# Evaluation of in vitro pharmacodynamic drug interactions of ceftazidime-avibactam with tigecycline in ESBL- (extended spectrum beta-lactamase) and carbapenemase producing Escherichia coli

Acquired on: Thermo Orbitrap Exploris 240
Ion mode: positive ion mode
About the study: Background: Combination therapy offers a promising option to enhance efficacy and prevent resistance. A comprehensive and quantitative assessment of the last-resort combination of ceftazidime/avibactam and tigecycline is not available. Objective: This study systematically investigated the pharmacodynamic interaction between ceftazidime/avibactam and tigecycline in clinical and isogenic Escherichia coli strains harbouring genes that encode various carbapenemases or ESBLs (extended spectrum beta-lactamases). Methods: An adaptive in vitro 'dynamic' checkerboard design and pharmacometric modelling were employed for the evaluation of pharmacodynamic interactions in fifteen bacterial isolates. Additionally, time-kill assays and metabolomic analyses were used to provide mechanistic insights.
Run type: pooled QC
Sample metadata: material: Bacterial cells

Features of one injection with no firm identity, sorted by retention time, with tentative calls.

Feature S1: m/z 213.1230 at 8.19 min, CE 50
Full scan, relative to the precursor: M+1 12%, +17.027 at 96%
58.065 (5) C3H8N+
70.065 (100) C4H8N+
72.080 (2)
84.044 (8) C4H6NO+
86.096 (2)
116.070 (11) C5H10NO2+ (loss of C5H7NO)
130.050 (3)
139.086 (4)
213.124 (7) C10H17N2O3+ (precursor)
Assignment: Tentatively Pro-Pro, O=C(O)C1CCCN1C(=O)C1CCCN1 or a related isomer (C10H16N2O3, [M+H]+).
Candidates for C10H16N2O3 [M+H]+, with the chance of each: Pro-Pro, O=C(O)C1CCCN1C(=O)C1CCCN1, p=0.67; not listed, p=0.33

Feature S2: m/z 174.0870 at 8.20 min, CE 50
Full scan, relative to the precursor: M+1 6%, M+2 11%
41.039 (6) C3H5+
43.029 (5)
43.054 (7) C3H7+
57.034 (7) C3H5O+
60.056 (18)
68.049 (6) C4H6N+
69.033 (10) C4H5O+
70.065 (86) C4H8N+
71.049 (25) C4H7O+
114.055 (100) C5H8NO2+ (loss of CH4N2O)
174.088 (11) C6H12N3O3+ (precursor)
Assignment: Tentatively 2-oxoarginine, N=C(N)NCCCC(=O)C(=O)O (C6H11N3O3, [M+H]+).
Candidates for C6H11N3O3 [M+H]+, with the chance of each: 2-oxoarginine, N=C(N)NCCCC(=O)C(=O)O, p=0.69; not listed, p=0.31

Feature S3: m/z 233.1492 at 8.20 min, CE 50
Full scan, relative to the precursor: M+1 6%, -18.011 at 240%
56.049 (24) C3H6N+
57.033 (7) C3H5O+
58.065 (6) C3H8N+
69.070 (5) C5H9+
74.060 (100) C3H8NO+
84.044 (5) C4H6NO+
86.096 (65) C5H12N+
110.013 (4)
111.853 (3)
132.102 (12) C6H14NO2+
187.144 (4)
Assignment: Likely formula C10H20N2O4 ([M+H]+, ion C10H21N2O4+).
Candidates for C10H20N2O4 [M+H]+, with the chance of each: Threonylleucine, CC(C)CC(NC(=O)C(N)C(C)O)C(=O)O, p=0.30; Thr-Ile, CCC(C)C(NC(=O)C(N)C(C)O)C(=O)O, p=0.10; not listed, p=0.60

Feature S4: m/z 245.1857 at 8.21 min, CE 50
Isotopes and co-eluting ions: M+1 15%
58.065 (6) C3H8N+
69.070 (8) C5H9+
70.065 (11) C4H8N+
86.096 (100) C5H12N+
98.060 (9) C5H8NO+
184.979 (33)
Assignment: Tentatively H-Leu-Ile-OH, CCC(C)C(NC(=O)C(N)CC(C)C)C(=O)O or a related isomer (C12H24N2O3, [M+H]+).

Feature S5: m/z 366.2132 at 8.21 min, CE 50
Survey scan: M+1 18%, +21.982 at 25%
70.065 (100) C4H8N+
110.072 (92) C5H8N3+
110.938 (33)
Assignment: Best ion formula, uncertain: C17H28N5O4+.
Candidates for C17H27N5O4 [M+H]+, with the chance of each: CC(C)CC(NC(=O)C1CCCN1C(=O)C(N)Cc1cnc[nH]1)C(=O)O, p=0.37; not listed, p=0.63

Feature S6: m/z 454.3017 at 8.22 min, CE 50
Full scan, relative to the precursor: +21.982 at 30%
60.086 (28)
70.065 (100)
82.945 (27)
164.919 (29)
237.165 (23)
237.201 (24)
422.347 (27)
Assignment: Ion formula C22H40N5O5+; adduct and structure open. A better scan would help confirm this. Much of the strong signal is not assigned to this ion.

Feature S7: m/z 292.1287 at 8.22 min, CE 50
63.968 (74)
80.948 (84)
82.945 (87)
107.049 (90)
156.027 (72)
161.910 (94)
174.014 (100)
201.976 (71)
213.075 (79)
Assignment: Ion formula C14H18N3O4+; adduct and structure open. A better scan would help confirm this. Much of the strong signal is not assigned to this ion. The spectrum may be mixed.

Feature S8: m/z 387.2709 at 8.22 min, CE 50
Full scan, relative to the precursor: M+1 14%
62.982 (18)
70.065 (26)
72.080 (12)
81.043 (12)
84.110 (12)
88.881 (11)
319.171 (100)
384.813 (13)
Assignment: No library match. Formula: undetermined. By mass alone: 72.080 C4H10N+, 70.065 C4H8N+.

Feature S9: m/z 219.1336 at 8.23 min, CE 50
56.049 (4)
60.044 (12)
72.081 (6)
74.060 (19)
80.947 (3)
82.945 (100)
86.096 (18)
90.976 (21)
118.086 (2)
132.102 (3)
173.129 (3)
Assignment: Likely formula C9H18N2O4 ([M+H]+, ion C9H19N2O4+). Much of the strong signal is not assigned to this ion. The spectrum may be mixed.

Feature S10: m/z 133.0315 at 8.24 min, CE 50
44.979 (46) CHS+ (loss of C4H8O2)
61.011 (100) C2H5S+ (loss of C3H4O2)
85.029 (13) C4H5O2+ (loss of CH4S)
87.026 (90) C4H7S+ (loss of CH2O2)
87.100 (39)
133.032 (34) C5H9O2S+ (precursor)
Assignment: Likely formula C5H8O2S ([M+H]+, ion C5H9O2S+). The spectrum may be mixed.
Candidates for C5H8O2S [M+H]+, with the chance of each: 3-methylsulfanyloxolan-2-one, CSC1CCOC1=O, p=0.19; not listed, p=0.81

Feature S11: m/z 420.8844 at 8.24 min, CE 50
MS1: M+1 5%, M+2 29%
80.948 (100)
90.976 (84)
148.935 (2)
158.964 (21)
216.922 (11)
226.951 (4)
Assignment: Reads as inorganic or metal-containing ion.

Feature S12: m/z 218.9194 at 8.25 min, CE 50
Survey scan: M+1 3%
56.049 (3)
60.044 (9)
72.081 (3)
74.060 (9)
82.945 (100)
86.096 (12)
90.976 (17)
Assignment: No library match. Formula: undetermined.

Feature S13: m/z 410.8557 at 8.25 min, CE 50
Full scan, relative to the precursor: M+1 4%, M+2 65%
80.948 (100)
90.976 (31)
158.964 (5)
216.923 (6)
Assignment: Reads as inorganic or metal-containing ion.

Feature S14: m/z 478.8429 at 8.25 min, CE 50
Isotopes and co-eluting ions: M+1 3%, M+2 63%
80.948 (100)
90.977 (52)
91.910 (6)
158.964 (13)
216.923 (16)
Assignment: Reads as inorganic or metal-containing ion.

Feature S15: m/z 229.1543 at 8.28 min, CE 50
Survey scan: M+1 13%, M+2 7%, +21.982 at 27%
70.065 (100) C4H8N+
90.977 (7)
92.981 (3)
229.153 (2) C11H21N2O3+ (precursor)
Assignment: Best ion formula, uncertain: C11H21N2O3+.
Candidates for C11H20N2O3 [M+H]+, with the chance of each: Pro-ile, CCC(C)C(NC(=O)C1CCCN1)C(=O)O, p=0.15; not listed, p=0.85

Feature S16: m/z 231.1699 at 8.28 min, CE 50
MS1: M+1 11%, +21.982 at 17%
55.054 (19) C4H7+
57.894 (5)
69.070 (6) C5H9+
72.081 (100) C4H10N+
86.096 (82) C5H12N+
214.125 (6)
Assignment: Likely formula C11H22N2O3 ([M+H]+, ion C11H23N2O3+).
Candidates for C11H22N2O3 [M+H]+, with the chance of each: Valylleucine, CC(C)CC(NC(=O)C(N)C(C)C)C(=O)O, p=0.13; ValylIsoleucine, CCC(C)C(NC(=O)C(N)C(C)C)C(=O)O, p=0.09; not listed, p=0.78

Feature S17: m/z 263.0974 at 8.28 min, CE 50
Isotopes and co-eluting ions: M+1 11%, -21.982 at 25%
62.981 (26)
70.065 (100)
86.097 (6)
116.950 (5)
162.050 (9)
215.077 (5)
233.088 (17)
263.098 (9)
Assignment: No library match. Formula: undetermined. Losses from the precursor: CH2O to 233.088. By mass alone: 70.065 C4H8N+.

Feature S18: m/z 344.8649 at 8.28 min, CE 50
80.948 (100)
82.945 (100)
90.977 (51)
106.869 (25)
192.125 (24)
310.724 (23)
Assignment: Reads as inorganic or metal-containing ion.

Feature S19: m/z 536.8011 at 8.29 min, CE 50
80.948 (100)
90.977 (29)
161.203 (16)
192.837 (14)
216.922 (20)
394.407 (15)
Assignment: Reads as inorganic or metal-containing ion.
